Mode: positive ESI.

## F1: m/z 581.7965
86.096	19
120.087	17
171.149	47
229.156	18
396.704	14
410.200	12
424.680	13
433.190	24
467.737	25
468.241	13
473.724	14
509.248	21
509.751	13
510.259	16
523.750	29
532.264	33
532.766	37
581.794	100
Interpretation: By mass alone: 171.149 C9H19N2O+, 86.096 C5H12N+. Possible markers: 86.096 (leucine or isoleucine immonium). Observed at 187 s.

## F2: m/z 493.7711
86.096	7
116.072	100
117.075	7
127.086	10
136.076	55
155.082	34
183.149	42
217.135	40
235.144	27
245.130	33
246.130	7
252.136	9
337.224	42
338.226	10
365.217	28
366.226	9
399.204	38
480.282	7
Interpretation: By mass alone: 136.076 C8H10NO+, 116.072 C5H10NO2+, 86.096 C5H12N+. Possible markers: 136.076 (tyrosine immonium). Observed at 187 s.

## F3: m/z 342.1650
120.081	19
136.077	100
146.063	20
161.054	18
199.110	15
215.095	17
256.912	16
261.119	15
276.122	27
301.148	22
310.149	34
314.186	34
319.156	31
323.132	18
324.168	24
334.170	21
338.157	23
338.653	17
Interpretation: By mass alone: 120.081 C8H10N+. Possible markers: 120.081 (phenylalanine immonium). Observed at 189 s.

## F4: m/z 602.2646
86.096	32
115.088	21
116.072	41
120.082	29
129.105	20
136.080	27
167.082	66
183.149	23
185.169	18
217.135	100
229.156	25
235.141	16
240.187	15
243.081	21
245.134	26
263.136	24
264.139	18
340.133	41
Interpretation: Ion C29H40N5O7S+, likely [M+H]+ of C29H39N5O7S; structure open. A better scan would help confirm this. (p = 0.91). Observed at 190 s.
Ranked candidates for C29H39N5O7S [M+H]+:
20% CSCCC(NC(=O)C1CCC(=O)N1)C(=O)N1CCCC1C(=O)NC(Cc1ccccc1)C(=O)N1CCCC1C(=O)O (in silico)
80% not listed
Peaks:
340.133 C15H22N3O4S+
245.134 C19H17+
240.187 C18H24+•
229.156 C11H21N2O3+
217.135 C13H17N2O+
183.149 C10H19N2O+
167.082 C8H11N2O2+
136.080 C5H14NOS+
86.096 C5H12N+

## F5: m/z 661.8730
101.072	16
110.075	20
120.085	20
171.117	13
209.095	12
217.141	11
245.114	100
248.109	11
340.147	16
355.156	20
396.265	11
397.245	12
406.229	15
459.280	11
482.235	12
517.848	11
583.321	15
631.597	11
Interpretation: By mass alone: 171.117 C13H15+, 101.072 C4H9N2O+. Observed at 193 s.

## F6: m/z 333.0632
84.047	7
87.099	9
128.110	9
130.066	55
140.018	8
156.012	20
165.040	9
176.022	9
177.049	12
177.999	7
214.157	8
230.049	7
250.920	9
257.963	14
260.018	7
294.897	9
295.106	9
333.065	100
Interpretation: Composition C12H14N4NaO4S+; not identified further. Another ion of the same compound would help confirm this. Observed at 203 s.

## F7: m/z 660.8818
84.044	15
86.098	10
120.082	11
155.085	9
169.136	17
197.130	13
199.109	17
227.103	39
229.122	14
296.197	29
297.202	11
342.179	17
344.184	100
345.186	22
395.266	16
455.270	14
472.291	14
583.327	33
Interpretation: By mass alone: 155.085 C12H11+, 120.082 C8H10N+, 84.044 C4H6NO+. Possible markers: 84.044 (glutamate or glutamine fragment). Observed at 206 s.

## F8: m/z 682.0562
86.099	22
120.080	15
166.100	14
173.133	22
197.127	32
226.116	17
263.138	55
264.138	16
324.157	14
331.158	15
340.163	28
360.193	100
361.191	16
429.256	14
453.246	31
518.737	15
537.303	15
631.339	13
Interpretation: By mass alone: 173.133 C13H17+, 120.080 C8H10N+. Observed at 207 s.

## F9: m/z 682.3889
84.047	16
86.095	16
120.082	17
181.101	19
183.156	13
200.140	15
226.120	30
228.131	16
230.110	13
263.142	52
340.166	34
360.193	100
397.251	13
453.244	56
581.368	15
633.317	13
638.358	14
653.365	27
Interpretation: No annotation. Observed at 207 s.

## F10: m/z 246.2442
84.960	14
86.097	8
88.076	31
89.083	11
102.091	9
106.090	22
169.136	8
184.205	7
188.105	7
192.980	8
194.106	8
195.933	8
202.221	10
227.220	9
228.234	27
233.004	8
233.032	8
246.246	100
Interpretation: Losses from the precursor: H2O to 228.234. By mass alone: 88.076 C4H10NO+, 86.097 C5H12N+. Possible markers: 86.097 (leucine or isoleucine immonium). Observed at 217 s.

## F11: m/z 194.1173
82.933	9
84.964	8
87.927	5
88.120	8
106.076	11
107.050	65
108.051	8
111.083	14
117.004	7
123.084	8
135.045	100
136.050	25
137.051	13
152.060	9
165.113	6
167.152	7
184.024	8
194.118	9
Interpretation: Best ion formula, uncertain: C11H16NO2+. A better scan would help confirm this. Observed at 236 s.

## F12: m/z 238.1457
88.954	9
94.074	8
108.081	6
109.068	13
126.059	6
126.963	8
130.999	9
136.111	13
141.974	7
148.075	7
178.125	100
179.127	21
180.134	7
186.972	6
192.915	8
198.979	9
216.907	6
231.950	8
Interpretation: Losses from the precursor: C2H4O2 to 178.125. Observed at 267 s.

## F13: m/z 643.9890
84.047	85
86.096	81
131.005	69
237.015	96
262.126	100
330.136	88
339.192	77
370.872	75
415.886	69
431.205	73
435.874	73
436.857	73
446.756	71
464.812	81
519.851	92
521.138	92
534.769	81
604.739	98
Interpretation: Likely inorganic or metal-containing ion. (p = 0.65). Observed at 267 s.

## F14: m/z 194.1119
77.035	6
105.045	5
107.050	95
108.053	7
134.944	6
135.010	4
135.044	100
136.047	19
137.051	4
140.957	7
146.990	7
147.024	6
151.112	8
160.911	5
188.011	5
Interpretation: No annotation. Observed at 272 s.

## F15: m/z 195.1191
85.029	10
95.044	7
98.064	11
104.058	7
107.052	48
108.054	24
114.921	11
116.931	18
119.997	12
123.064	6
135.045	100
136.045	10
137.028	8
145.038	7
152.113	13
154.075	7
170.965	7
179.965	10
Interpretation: Losses from the precursor: HNCO to 152.113, C3H9N to 136.045. Observed at 275 s.

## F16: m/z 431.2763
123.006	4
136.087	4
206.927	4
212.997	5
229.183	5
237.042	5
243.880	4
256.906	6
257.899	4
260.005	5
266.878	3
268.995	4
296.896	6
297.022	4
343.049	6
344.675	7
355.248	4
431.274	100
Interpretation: Best ion formula, uncertain: C24H40NaO5+. A better scan would help confirm this. Observed at 287 s.

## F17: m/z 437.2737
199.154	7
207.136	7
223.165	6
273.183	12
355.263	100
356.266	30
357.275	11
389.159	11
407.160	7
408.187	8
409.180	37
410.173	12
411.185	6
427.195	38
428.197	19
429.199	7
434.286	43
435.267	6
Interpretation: Best ion formula, uncertain: C25H41O4S+. A better scan would help confirm this. Some main peaks are unassigned, so the spectrum may be mixed. Observed at 293 s.

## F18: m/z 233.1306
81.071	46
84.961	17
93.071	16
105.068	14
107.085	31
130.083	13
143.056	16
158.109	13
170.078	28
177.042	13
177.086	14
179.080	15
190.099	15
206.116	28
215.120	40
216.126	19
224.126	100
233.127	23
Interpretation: Losses from the precursor: H2O to 215.120. By mass alone: 107.085 C8H11+, 93.071 C7H9+, 81.071 C6H9+. Observed at 294 s.

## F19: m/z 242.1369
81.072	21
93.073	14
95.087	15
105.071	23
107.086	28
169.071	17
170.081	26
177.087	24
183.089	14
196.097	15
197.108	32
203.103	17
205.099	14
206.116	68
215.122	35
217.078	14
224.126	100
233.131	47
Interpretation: Losses from the precursor: H2O to 224.126, 2 H2O to 206.116. By mass alone: 107.086 C8H11+. Observed at 294 s.

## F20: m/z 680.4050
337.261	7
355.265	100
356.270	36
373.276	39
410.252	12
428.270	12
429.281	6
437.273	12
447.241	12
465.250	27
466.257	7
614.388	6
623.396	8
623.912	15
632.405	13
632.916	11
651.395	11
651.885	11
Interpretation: Best ion formula, uncertain: C36H58NO11+. A better scan would help confirm this. (p = 0.76). Observed at 295 s.
Peaks:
651.395 C35H57NO10+•
614.388 C32H56NO10+ (loss of C4H2O)
465.250 C25H37O8+
437.273 C21H41O9+
410.252 C22H36NO6+
355.265 C24H35O2+

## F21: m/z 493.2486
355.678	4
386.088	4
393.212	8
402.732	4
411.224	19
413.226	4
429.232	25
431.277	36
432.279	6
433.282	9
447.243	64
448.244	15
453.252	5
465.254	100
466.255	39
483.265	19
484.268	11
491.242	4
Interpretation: Losses from the precursor: CO to 465.254, CH2O2 to 447.243, CH2O2 + H2O to 429.232. Observed at 295 s.

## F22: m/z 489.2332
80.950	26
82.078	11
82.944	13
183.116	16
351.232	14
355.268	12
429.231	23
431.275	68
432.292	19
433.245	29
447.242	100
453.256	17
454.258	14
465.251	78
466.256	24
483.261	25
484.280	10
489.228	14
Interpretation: Losses from the precursor: HCl to 453.256. Observed at 296 s.

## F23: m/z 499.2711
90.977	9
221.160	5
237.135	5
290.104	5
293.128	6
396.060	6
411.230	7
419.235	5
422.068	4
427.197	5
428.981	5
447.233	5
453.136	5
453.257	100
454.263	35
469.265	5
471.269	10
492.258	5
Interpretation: Best ion formula, uncertain: C29H39O7+. A better scan would help confirm this. Some main peaks are unassigned, so the spectrum may be mixed. Observed at 298 s.

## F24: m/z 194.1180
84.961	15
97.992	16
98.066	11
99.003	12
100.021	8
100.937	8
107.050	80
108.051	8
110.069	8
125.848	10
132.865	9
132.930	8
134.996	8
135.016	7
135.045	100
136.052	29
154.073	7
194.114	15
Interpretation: Best ion formula, uncertain: C11H16NO2+. A better scan would help confirm this. Observed at 306 s.

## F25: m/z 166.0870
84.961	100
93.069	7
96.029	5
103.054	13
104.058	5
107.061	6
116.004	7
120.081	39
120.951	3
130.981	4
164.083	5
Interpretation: Composition C9H12NO2+; not identified further. Some main peaks are unassigned, so the spectrum may be mixed. Observed at 318 s.

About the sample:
Source: Cutibacterium acnes
Mass spectrometer: maXis
Preparation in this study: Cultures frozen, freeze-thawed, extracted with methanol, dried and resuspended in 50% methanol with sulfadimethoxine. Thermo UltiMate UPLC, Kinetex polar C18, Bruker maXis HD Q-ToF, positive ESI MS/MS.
Study design: Human-associated bacterial isolates (about 200 strains) were cultured anaerobically in two media containing bile salts, with uninoculated media controls and extraction blanks. The study asks which conjugated bile acids the bacteria produce.
Method: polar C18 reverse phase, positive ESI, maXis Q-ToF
Strain: Propionibacterium acnes HL025PA2
Material: bacterial culture
Time: 72 h anaerobic incubation
Medium: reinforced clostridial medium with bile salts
Extract: methanol
Dataset: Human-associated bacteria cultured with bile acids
